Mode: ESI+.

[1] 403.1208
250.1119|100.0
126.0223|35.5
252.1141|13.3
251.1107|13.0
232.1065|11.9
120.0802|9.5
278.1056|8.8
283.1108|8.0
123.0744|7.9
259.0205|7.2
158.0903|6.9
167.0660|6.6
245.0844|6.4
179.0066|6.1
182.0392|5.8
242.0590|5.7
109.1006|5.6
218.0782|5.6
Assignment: Small ions: 120.0802 C8H10N+, 109.1006 C8H13+. Eluted at 31 s.

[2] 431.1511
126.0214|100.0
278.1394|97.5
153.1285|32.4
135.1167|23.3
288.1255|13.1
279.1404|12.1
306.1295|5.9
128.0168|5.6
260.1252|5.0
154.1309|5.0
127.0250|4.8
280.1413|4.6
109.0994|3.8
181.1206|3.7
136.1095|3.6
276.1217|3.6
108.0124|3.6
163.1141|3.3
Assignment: Best ion formula, uncertain: C15H23N6O9+. This ion alone may not settle the call. Eluted at 142 s.

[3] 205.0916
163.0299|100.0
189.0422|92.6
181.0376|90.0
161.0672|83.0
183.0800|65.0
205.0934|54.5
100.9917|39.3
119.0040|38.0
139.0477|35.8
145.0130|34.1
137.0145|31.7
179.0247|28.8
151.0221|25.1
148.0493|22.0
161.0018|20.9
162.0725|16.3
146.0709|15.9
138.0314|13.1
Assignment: No confident match or formula. Eluted at 167 s.

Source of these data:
Source given for the study: animalia
MS platform: maXis
Preparation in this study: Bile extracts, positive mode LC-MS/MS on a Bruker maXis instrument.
Material: bile
Method: positive mode LC-MS/MS, maXis
Study: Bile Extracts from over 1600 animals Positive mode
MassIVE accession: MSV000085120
